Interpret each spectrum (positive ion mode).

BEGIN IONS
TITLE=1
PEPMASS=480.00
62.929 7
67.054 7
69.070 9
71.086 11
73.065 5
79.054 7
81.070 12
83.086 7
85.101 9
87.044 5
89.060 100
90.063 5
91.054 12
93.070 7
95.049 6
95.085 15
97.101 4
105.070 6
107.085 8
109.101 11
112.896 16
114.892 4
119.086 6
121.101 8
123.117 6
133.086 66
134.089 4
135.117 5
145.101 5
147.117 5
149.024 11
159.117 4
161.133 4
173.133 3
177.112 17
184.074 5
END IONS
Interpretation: Likely inorganic or metal-containing ion. A better scan would help confirm this. It comes off at 27.1 min.

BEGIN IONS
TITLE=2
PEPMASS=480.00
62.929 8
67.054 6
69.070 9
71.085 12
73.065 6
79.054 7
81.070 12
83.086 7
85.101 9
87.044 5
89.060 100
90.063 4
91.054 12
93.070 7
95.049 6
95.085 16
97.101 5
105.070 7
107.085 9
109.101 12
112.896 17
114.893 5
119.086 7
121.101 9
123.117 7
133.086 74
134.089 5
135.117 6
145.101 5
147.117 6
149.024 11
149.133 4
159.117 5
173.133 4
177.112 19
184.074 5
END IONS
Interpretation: Likely inorganic or metal-containing ion. A better scan would help confirm this. It comes off at 27.1 min.

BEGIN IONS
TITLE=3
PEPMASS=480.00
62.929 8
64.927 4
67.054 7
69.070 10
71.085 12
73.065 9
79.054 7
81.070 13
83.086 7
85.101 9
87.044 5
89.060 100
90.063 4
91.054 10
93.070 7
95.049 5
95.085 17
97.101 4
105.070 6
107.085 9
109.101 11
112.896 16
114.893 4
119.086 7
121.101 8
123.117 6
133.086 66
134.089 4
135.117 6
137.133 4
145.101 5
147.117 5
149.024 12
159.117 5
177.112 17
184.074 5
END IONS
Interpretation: Likely inorganic or metal-containing ion. A better scan would help confirm this. It comes off at 27.1 min.

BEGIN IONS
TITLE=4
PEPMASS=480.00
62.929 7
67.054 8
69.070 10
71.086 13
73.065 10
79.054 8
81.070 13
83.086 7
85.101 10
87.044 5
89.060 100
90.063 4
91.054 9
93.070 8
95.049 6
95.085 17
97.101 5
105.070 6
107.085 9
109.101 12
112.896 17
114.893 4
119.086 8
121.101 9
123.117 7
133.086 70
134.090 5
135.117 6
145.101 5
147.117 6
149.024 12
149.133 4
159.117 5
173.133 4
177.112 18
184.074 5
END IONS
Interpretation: Likely inorganic or metal-containing ion. A better scan would help confirm this. It comes off at 27.1 min.

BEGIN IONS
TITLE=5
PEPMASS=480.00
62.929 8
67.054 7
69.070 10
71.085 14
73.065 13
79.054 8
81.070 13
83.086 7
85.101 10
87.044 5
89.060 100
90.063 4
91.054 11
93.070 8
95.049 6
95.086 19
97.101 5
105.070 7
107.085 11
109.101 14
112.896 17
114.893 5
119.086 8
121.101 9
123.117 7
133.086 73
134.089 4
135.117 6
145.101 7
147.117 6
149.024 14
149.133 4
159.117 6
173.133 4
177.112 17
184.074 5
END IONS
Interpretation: Likely inorganic or metal-containing ion. A better scan would help confirm this. It comes off at 27.1 min.

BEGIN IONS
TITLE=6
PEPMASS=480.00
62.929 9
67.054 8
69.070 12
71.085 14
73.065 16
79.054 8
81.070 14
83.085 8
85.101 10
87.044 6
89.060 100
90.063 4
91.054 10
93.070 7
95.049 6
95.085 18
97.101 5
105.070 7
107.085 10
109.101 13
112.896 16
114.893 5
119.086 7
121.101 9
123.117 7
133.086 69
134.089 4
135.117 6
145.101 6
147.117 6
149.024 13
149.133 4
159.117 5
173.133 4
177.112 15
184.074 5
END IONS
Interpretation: Likely inorganic or metal-containing ion. A better scan would help confirm this. It comes off at 27.1 min.

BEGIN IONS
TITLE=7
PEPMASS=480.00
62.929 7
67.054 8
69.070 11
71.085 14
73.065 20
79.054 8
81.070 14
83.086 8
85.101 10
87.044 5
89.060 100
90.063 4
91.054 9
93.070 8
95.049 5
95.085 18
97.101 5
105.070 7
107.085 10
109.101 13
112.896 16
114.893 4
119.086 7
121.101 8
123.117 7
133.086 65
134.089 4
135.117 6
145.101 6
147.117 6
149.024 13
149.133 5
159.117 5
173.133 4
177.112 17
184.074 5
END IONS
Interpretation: Likely inorganic or metal-containing ion. A better scan would help confirm this. It comes off at 27.1 min.

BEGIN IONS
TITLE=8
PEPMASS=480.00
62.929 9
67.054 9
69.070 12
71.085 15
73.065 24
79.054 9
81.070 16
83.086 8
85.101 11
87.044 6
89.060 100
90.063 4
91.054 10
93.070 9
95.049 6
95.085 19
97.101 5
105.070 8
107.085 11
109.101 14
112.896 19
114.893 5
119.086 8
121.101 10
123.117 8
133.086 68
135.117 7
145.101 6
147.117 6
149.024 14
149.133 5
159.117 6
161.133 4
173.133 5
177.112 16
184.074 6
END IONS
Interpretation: Likely inorganic or metal-containing ion. A better scan would help confirm this. It comes off at 27.1 min.

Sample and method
Source given for the study: Water
This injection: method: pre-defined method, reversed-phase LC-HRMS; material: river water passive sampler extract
Keywords: Network
